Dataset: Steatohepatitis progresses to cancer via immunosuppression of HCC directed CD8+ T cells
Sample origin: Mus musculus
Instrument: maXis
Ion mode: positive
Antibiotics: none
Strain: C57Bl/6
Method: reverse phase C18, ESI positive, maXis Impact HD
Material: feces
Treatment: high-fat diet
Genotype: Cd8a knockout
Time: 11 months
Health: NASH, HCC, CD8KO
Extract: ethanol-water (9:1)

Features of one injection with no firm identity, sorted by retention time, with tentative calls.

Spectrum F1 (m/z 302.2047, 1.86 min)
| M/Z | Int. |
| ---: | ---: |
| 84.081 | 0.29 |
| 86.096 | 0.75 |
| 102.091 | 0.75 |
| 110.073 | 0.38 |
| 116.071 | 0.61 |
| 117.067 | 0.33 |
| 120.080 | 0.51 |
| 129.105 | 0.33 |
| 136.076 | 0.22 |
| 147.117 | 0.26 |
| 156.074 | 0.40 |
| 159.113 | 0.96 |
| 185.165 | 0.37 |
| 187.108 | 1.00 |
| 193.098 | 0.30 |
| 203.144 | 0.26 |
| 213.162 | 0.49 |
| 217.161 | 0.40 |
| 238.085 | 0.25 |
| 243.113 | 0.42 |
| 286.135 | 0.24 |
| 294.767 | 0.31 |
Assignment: Low-mass fragments fit 116.071 C5H10NO2+, 86.096 C5H12N+, 84.081 C5H10N+. Possible markers: 86.096 (leucine or isoleucine immonium), 84.081 (lysine or pipecolate immonium).

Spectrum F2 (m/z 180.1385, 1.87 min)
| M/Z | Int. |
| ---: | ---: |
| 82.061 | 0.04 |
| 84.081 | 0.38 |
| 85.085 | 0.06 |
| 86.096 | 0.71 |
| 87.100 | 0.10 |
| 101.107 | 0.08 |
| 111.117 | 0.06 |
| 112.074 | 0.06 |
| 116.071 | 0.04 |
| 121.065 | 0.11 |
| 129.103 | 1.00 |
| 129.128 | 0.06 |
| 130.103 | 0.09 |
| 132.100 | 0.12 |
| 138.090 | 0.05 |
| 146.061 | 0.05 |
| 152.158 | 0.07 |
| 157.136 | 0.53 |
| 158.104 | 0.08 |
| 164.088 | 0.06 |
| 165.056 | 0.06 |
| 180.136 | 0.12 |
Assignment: Best ion formula, uncertain: C11H18NO+. This spectrum alone may not be enough to confirm it. Some main peaks are unassigned, so the spectrum may be mixed.

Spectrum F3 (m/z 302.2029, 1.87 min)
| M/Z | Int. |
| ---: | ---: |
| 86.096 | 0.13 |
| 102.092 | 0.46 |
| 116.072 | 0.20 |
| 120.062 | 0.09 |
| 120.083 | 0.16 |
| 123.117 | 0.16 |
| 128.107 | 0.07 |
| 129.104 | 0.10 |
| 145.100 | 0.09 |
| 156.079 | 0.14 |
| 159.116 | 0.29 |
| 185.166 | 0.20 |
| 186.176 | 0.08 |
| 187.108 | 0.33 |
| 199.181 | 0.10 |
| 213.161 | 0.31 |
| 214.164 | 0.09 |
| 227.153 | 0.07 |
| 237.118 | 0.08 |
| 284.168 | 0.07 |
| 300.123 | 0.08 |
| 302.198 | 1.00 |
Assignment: Low-mass fragments fit 86.096 C5H12N+. Possible markers: 86.096 (leucine or isoleucine immonium).

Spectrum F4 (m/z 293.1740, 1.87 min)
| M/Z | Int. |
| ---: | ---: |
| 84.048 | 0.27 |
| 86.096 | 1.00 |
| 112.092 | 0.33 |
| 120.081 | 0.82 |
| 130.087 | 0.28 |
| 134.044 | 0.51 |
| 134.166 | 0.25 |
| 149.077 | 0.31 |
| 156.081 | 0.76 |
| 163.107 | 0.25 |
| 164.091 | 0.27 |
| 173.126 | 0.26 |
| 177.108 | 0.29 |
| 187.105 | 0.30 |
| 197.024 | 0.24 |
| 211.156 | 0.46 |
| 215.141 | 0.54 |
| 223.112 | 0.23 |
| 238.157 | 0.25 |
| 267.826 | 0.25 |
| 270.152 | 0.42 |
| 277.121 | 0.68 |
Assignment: Low-mass fragments fit 156.081 C11H10N+, 86.096 C5H12N+. Possible markers: 86.096 (leucine or isoleucine immonium).

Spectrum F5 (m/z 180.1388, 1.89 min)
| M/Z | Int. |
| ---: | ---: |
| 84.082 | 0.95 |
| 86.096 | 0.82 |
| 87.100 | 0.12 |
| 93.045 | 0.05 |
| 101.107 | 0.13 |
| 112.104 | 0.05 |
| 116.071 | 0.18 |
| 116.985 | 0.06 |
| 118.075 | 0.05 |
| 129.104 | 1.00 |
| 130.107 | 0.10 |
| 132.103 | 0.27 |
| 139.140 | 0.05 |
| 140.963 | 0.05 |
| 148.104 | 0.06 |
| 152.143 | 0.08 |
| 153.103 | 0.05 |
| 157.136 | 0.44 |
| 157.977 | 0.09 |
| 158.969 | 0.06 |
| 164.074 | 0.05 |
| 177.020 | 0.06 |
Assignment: Best ion formula, uncertain: C11H18NO+. This spectrum alone may not be enough to confirm it. Some main peaks are unassigned, so the spectrum may be mixed.

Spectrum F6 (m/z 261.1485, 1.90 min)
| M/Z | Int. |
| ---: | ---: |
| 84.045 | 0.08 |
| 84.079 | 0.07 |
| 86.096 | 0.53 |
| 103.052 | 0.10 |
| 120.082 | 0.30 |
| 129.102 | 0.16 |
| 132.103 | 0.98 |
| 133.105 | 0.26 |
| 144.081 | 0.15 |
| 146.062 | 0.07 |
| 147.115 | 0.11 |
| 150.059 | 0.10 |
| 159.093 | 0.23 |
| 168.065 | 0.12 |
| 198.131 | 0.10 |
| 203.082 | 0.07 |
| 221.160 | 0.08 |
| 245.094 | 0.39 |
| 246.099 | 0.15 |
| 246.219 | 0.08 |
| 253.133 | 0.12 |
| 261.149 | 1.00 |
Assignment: Low-mass fragments fit 132.103 C6H14NO2+, 86.096 C5H12N+, 84.079 C5H10N+, 84.045 C4H6NO+. Possible markers: 86.096 (leucine or isoleucine immonium).

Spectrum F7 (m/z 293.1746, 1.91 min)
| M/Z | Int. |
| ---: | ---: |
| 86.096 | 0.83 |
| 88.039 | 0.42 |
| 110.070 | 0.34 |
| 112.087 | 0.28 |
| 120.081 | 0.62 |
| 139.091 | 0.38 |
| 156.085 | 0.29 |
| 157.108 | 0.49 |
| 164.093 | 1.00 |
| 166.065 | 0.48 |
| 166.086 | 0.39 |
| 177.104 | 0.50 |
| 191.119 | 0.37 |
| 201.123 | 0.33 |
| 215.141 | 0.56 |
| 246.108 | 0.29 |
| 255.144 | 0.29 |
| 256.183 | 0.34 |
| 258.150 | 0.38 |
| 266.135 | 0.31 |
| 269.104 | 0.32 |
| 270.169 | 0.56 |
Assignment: Low-mass fragments fit 120.081 C8H10N+, 88.039 C3H6NO2+, 86.096 C5H12N+. Possible markers: 120.081 (phenylalanine immonium).

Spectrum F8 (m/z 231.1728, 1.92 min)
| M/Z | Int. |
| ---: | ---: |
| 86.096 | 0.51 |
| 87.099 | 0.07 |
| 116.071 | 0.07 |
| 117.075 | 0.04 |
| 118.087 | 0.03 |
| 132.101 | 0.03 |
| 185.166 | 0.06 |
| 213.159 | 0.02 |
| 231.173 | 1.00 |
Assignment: Likely formula C11H22N2O3 ([M+H]+, ion C11H23N2O3+). Likely class: Carboxylic acids and derivatives. Confidence 0.99.
Ranked candidates for C11H22N2O3 [M+H]+: CCCCNCC(=O)NC(C(=O)O)C(C)C 0.30 | Leucylvaline, CC(C)CC(N)C(=O)NC(C(=O)O)C(C)C 0.12 | H-Ile-Val-OH, CCC(C)C(N)C(=O)NC(C(=O)O)C(C)C 0.07 | Valylleucine, CC(C)CC(NC(=O)C(N)C(C)C)C(=O)O 0.04 | not listed 0.47
Assigned peaks: 86.096 = C5H12N+ | 116.071 = C5H10NO2+ | 118.087 = C5H12NO2+ | 132.101 = C6H14NO2+ (C5H9NO lost) | 185.166 = C10H21N2O+ (CH2O2 lost) | 231.173 = C11H23N2O3+ precursor

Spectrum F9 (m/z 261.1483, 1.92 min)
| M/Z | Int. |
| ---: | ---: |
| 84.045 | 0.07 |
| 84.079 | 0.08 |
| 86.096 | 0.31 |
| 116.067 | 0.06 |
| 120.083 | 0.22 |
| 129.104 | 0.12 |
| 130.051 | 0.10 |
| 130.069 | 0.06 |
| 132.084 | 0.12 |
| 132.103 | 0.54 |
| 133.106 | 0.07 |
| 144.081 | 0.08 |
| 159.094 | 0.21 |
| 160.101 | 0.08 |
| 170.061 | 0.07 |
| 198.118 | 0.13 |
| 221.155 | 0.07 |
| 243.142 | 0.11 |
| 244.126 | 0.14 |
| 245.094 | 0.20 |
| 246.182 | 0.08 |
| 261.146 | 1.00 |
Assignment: Losses from the precursor: C5H8O4 to 129.104. Low-mass fragments fit 132.103 C6H14NO2+, 86.096 C5H12N+, 84.079 C5H10N+. Possible markers: 86.096 (leucine or isoleucine immonium), 84.079 (lysine or pipecolate immonium).

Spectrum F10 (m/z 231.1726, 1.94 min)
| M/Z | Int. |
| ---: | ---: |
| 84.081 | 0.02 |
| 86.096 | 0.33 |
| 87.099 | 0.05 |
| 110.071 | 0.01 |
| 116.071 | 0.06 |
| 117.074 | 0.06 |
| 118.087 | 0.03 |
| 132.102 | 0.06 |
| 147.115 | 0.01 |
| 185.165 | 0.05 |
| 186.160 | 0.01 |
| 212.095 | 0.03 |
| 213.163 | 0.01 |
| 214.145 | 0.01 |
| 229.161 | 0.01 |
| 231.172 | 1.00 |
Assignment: Likely formula C11H22N2O3 ([M+H]+, ion C11H23N2O3+). Likely class: Carboxylic acids and derivatives. Confidence 0.97.
Ranked candidates for C11H22N2O3 [M+H]+: CCCCNCC(=O)NC(C(=O)O)C(C)C 0.30 | Leucylvaline, CC(C)CC(N)C(=O)NC(C(=O)O)C(C)C 0.12 | H-Ile-Val-OH, CCC(C)C(N)C(=O)NC(C(=O)O)C(C)C 0.07 | Valylleucine, CC(C)CC(NC(=O)C(N)C(C)C)C(=O)O 0.04 | not listed 0.47
Assigned peaks: 84.081 = C5H10N+ | 86.096 = C5H12N+ | 116.071 = C5H10NO2+ | 118.087 = C5H12NO2+ | 132.102 = C6H14NO2+ (C5H9NO lost) | 185.165 = C10H21N2O+ (CH2O2 lost) | 231.172 = C11H23N2O3+ precursor

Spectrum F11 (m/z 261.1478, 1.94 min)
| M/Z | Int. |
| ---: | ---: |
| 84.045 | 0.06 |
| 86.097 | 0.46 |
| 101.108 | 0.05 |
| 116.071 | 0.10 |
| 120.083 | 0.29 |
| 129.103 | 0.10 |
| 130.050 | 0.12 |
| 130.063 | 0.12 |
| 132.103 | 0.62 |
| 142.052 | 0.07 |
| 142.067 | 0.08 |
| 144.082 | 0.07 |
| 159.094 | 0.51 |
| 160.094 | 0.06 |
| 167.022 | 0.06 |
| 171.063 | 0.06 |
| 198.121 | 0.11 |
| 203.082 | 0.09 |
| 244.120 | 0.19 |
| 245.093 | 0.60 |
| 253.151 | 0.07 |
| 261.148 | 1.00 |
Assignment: Losses from the precursor: NH3 to 244.120. Low-mass fragments fit 101.108 C5H13N2+, 86.097 C5H12N+, 84.045 C4H6NO+. Possible markers: 86.097 (leucine or isoleucine immonium).

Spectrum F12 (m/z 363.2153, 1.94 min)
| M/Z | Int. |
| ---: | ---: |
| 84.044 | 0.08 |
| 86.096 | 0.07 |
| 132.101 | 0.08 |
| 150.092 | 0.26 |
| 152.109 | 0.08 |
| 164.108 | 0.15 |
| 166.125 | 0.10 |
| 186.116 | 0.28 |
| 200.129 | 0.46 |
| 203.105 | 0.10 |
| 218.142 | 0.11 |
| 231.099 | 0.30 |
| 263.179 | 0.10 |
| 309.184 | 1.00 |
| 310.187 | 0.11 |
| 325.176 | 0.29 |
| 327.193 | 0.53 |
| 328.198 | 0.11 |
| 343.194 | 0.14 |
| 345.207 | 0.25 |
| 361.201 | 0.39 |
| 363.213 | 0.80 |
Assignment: Best ion formula, uncertain: C16H31N2O7+. This scan alone may not settle the call.

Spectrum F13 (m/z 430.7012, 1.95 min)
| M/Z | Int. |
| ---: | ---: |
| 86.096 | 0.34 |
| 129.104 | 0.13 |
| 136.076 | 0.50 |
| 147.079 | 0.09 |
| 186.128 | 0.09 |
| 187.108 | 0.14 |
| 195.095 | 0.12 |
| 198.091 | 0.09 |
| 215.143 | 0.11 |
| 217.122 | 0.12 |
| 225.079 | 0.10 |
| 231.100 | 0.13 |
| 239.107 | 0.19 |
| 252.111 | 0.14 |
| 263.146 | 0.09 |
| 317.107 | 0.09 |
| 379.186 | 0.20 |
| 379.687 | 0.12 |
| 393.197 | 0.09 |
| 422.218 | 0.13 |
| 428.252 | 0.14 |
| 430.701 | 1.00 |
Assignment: Low-mass fragments fit 86.096 C5H12N+. Possible markers: 86.096 (leucine or isoleucine immonium).

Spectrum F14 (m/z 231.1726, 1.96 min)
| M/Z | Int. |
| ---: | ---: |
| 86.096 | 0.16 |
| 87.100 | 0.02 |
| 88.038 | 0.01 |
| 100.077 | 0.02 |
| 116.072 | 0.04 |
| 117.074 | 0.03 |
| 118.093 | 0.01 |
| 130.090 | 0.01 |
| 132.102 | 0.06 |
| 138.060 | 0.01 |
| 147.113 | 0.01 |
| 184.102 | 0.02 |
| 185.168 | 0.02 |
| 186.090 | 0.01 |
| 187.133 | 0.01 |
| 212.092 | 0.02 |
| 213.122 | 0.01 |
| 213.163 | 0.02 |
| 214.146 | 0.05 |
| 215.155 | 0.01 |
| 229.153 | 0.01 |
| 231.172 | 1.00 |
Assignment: Likely formula C11H22N2O3 ([M+H]+, ion C11H23N2O3+). Likely class: Carboxylic acids and derivatives. This scan alone may not settle the call. Confidence 0.90.
Ranked candidates for C11H22N2O3 [M+H]+: 2-(5-aminopentanoylamino)-4-methylpentanoic acid, CC(C)CC(NC(=O)CCCCN)C(=O)O 0.16 | not listed 0.84
Assigned peaks: 86.096 = C5H12N+ | 88.038 = C3H6NO2+ | 100.077 = C5H10NO+ | 132.102 = C6H14NO2+ (C5H9NO lost) | 147.113 = C6H15N2O2+ (C5H8O lost) | 187.133 = C10H19O3+ (CH4N2 lost) | 231.172 = C11H23N2O3+ precursor

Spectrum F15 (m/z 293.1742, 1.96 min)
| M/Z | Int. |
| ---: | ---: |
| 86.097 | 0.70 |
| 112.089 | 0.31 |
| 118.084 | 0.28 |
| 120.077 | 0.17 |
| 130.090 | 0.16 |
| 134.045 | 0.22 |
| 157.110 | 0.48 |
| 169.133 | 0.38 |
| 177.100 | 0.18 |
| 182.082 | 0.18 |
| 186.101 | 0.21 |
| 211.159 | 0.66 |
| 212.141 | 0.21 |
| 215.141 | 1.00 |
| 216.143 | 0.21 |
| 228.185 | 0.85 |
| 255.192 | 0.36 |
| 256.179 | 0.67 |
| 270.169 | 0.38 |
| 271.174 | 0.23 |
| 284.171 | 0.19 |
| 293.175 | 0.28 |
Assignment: Low-mass fragments fit 118.084 C5H12NO2+, 86.097 C5H12N+. Possible markers: 86.097 (leucine or isoleucine immonium).

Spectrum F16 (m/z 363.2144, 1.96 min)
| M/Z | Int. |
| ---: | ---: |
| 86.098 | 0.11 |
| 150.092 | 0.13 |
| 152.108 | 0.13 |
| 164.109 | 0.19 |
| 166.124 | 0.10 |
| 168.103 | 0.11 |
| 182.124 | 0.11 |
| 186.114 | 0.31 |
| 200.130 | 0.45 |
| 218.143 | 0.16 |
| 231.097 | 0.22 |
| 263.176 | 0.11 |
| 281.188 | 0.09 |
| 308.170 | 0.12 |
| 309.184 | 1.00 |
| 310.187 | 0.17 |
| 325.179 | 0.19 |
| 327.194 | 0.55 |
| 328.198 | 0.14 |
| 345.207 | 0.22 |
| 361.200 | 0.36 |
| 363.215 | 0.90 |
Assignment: Best ion formula, uncertain: C16H31N2O7+. This scan alone may not settle the call. Confidence 0.63.
Assigned peaks: 86.098 = C5H12N+ | 150.092 = C9H12NO+ | 152.108 = C9H14NO+ | 164.109 = C10H14NO+ | 166.124 = C10H16NO+ | 168.103 = C9H14NO2+ | 186.114 = C9H16NO3+ | 200.130 = C10H18NO3+ | 231.097 = C9H15N2O5+ | 263.176 = C15H23N2O2+ | 281.188 = C15H25N2O3+ (CH6O4 lost) | 308.170 = C13H26NO7+ (C3H5N lost) | 309.184 = C16H25N2O4+ (3 H2O lost) | 327.194 = C16H27N2O5+ (2 H2O lost) | 363.215 = C16H31N2O7+ precursor

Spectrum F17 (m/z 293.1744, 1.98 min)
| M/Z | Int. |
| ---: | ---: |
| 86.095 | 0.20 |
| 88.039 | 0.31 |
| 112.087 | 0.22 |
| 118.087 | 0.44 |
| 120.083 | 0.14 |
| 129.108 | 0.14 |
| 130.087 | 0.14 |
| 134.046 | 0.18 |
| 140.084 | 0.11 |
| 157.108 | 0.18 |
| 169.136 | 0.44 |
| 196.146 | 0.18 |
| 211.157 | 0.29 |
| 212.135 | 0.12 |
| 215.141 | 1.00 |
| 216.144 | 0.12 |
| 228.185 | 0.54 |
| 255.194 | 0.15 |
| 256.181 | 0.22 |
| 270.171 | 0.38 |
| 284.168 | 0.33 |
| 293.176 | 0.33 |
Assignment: Low-mass fragments fit 118.087 C5H12NO2+, 88.039 C3H6NO2+, 86.095 C5H12N+. Possible markers: 86.095 (leucine or isoleucine immonium).

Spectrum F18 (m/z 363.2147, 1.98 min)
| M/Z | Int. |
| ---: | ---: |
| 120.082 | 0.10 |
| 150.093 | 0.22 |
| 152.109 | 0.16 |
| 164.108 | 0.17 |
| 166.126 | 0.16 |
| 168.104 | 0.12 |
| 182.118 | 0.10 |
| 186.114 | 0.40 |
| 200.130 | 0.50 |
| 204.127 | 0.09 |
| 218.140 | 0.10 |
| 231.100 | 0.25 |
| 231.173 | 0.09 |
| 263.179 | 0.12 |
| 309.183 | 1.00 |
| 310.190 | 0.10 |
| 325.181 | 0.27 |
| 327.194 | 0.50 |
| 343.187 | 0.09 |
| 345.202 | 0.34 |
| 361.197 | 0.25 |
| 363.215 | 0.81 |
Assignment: Best ion formula, uncertain: C16H31N2O7+. This scan alone may not settle the call. Confidence 0.58.
Assigned peaks: 120.082 = C8H10N+ | 150.093 = C9H12NO+ | 152.109 = C9H14NO+ | 164.108 = C10H14NO+ | 168.104 = C9H14NO2+ | 182.118 = C10H16NO2+ | 218.140 = C10H20NO4+ | 309.183 = C16H25N2O4+ (3 H2O lost) | 327.194 = C16H27N2O5+ (2 H2O lost) | 345.202 = C16H29N2O6+ (H2O lost) | 363.215 = C16H31N2O7+ precursor

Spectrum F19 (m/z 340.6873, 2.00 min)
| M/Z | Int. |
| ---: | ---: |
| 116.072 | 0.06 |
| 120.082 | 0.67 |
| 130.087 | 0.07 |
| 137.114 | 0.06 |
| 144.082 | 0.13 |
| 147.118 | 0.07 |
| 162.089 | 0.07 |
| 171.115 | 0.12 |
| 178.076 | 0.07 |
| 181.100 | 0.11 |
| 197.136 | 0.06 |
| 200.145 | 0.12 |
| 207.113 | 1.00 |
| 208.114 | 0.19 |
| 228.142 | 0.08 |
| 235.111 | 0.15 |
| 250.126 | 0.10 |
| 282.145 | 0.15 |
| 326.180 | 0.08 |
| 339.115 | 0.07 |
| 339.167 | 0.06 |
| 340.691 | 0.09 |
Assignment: Low-mass fragments fit 116.072 C5H10NO2+.

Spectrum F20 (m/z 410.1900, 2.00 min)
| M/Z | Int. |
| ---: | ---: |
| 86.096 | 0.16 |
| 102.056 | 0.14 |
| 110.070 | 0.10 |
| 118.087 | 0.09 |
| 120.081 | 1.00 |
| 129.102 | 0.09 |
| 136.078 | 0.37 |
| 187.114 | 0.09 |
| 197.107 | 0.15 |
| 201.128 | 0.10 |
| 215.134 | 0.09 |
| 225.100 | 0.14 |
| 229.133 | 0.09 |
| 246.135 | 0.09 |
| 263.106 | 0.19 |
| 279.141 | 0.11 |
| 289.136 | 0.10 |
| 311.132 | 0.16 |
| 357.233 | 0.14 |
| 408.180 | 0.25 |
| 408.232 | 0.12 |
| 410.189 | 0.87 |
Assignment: Tentative formulas, best first: C23H28N3O2S+ (81% of fragment height). Low-mass fragments fit 118.087 C5H12NO2+, 102.056 C4H8NO2+, 86.096 C5H12N+. Possible markers: 86.096 (leucine or isoleucine immonium).

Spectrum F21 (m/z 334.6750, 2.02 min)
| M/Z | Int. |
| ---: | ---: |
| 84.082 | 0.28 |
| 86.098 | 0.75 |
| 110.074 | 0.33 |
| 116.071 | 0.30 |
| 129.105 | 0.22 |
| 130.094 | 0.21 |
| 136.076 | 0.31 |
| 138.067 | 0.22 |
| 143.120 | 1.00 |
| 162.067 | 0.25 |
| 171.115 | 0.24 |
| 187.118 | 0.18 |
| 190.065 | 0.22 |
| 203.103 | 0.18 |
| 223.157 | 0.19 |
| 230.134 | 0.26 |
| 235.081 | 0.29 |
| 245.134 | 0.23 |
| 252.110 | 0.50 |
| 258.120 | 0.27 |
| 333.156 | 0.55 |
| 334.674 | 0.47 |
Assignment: Low-mass fragments fit 116.071 C5H10NO2+, 86.098 C5H12N+, 84.082 C5H10N+. Possible markers: 86.098 (leucine or isoleucine immonium), 84.082 (lysine or pipecolate immonium).

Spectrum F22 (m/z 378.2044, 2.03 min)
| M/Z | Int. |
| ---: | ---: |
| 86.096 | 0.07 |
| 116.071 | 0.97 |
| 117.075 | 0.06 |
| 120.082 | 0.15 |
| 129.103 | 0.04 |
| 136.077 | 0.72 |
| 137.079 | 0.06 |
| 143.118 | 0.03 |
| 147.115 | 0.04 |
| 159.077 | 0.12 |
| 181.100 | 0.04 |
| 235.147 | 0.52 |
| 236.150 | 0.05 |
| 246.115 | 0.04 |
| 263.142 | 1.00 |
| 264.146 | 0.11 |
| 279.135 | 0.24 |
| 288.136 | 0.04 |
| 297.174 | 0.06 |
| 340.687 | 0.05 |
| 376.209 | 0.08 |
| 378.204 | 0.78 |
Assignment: Tentatively Val-Tyr-Pro, CC(C)C(N)C(=O)NC(Cc1ccc(O)cc1)C(=O)N1CCCC1C(=O)O or a related isomer (C19H27N3O5, [M+H]+). Likely class: Carboxylic acids and derivatives. Confidence 0.50.
Ranked candidates for C19H27N3O5 [M+H]+: Val-Tyr-Pro, CC(C)C(N)C(=O)NC(Cc1ccc(O)cc1)C(=O)N1CCCC1C(=O)O 0.14 | Tyr-Val-Pro, CC(C)C(NC(=O)C(N)Cc1ccc(O)cc1)C(=O)N1CCCC1C(=O)O 0.04 | not listed 0.82
Assigned peaks: 86.096 = C5H12N+ | 116.071 = C5H10NO2+ | 120.082 = C8H10N+ | 129.103 = C6H13N2O+ | 136.077 = C8H10NO+ | 159.077 = C6H11N2O3+ | 181.100 = C14H13+ | 235.147 = C18H19+ | 279.135 = C14H19N2O4+ (C5H9NO lost) | 378.204 = C19H28N3O5+ precursor
